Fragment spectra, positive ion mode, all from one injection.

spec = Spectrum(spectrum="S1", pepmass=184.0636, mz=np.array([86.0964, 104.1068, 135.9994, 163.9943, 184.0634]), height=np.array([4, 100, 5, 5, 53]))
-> Tentatively choline sulfate, C[N+](C)(C)CCOS(=O)(=O)[O-] (C5H13NO4S, [M+H]+). Class: Organic sulfuric acids and derivatives. Estimated probability 0.61. Eluted at 0.3 min.
Assigned peaks: 184.0634 = C5H14NO4S+ (precursor) | 104.1068 = C5H14NO+ (SO3 lost) | 86.0964 = C5H12N+ (H2O4S lost)
Ranked candidates for C5H13NO4S [M+H]+: choline sulfate, C[N+](C)(C)CCOS(=O)(=O)[O-]: 61% | none of these: 39%

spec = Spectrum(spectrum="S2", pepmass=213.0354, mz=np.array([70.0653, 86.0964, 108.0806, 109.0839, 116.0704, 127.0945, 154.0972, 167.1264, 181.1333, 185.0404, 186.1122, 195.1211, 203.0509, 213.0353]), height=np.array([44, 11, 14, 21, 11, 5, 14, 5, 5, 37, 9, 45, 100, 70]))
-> Precursor loses CO to 185.0404. Eluted at 0.4 min.

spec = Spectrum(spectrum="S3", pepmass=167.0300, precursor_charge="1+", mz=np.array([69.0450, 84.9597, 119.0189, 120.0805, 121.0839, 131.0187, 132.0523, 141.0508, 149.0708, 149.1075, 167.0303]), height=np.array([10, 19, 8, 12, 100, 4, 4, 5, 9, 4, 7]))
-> No annotation. Eluted at 0.5 min.

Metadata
Source given for the study: environmental samples
Mass spectrometer: Q Exactive
Study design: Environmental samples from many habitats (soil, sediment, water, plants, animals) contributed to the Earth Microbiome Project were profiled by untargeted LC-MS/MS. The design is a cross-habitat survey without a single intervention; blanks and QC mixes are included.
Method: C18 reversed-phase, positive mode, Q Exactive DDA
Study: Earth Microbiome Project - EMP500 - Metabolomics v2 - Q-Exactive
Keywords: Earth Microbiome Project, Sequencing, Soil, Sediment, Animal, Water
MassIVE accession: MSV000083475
